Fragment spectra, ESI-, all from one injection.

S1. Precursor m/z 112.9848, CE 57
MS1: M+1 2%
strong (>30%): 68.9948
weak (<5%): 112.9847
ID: Likely Trifluoroacetic acid, O=C(O)C(F)(F)F (C2HF3O2, [M-H]-). This scan alone may not settle the call. Retention time: 207 s.
Fragment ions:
  112.9847 = C2F3O2- precursor
  68.9948 = CF3- (CO2 lost)
Possible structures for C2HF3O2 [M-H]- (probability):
  0.77 Trifluoroacetic acid, O=C(O)C(F)(F)F
  0.23 something else

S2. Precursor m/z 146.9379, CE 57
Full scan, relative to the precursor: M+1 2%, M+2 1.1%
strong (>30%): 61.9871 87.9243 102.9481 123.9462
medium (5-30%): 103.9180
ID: Reads as inorganic or metal-containing ion. Retention time: 208 s.

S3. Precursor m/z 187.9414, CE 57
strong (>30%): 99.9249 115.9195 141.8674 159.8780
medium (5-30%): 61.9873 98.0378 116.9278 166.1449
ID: Reads as inorganic or metal-containing ion. Retention time: 209 s.

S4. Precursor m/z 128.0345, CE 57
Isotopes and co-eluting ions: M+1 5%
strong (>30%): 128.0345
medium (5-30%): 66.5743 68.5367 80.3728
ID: The ion is C5H6NO3-. This scan alone may not settle the call. Retention time: 210 s.

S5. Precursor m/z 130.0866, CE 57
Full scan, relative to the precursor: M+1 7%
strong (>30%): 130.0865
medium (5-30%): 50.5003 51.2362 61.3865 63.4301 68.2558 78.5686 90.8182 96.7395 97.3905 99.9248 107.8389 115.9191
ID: Ion formula probably C6H12NO2-. This scan alone may not settle the call. Retention time: 211 s.

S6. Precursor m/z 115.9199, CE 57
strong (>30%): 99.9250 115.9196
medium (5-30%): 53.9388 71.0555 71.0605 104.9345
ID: Reads as inorganic or metal-containing ion. The spectrum may be mixed. Retention time: 211 s.

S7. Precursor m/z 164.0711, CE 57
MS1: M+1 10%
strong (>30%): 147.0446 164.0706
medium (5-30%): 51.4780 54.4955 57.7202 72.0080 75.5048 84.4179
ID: C9H11NO2, seen as [M-H]-; assigned to Phenylalanine, NC(Cc1ccccc1)C(=O)O. Retention time: 212 s.
Fragment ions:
  164.0706 = C9H10NO2- precursor
  147.0446 = C9H7O2- (NH3 lost)
  72.0080 = C2H2NO2- (C7H8 lost)
Possible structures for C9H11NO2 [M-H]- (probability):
  0.97 Phenylalanine, NC(Cc1ccccc1)C(=O)O
  0.03 something else

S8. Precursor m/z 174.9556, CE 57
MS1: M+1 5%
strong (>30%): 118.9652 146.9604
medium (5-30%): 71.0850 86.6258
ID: Probably not a sample metabolite as such: calcium adduct ion, CaC3H3O6-. This scan alone may not settle the call. Retention time: 212 s.

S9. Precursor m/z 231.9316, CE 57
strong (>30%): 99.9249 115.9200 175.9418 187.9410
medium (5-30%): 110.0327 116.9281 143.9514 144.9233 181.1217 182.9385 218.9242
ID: Reads as inorganic or metal-containing ion. Retention time: 212 s.

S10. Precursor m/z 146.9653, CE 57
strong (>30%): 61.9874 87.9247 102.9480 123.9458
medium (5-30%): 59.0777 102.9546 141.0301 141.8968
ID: Reads as inorganic or metal-containing ion. The spectrum may be mixed. Retention time: 213 s.

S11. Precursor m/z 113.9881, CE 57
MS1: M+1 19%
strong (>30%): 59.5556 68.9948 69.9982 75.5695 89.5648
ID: Ion formula probably C2F3O2-. What was isolated is the M+1 isotope of that ion. Retention time: 213 s.

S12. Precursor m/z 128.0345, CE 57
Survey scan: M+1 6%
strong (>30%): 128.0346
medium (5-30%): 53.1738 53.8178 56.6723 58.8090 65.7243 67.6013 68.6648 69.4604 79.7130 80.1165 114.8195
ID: The ion is C5H6NO3-. This scan alone may not settle the call. Much of the strong signal is not assigned to this ion. Retention time: 215 s.

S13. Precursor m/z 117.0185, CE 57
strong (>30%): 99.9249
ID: The ion is C4H5O4-. The spectrum may be mixed. Retention time: 215 s.

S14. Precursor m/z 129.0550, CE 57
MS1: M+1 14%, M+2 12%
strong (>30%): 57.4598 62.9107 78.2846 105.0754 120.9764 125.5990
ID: Ion formula probably C6H9O3-. Much of the strong signal is not assigned to this ion. Retention time: 215 s.

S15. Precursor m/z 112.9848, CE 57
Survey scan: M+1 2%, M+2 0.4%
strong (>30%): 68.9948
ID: Tentatively Trifluoroacetic acid, O=C(O)C(F)(F)F (C2HF3O2, [M-H]-). This scan alone may not settle the call. Retention time: 215 s.
Fragment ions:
  68.9948 = CF3- (CO2 lost)
Possible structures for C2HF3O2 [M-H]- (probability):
  0.55 Trifluoroacetic acid, O=C(O)C(F)(F)F
  0.45 something else

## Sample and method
Instrument: Thermo Q Exactive HF hybrid Orbitrap
Sample metadata: dose: 20 µM; material: bacterial growth medium; run type: medium control; treatment: Buflomedilhydrochloride; medium: Brain Heart Infusion; chromatography: HILIC; ACQUITY UPLC BEH Amide (150 x 2.1mm,1.7um)
Study: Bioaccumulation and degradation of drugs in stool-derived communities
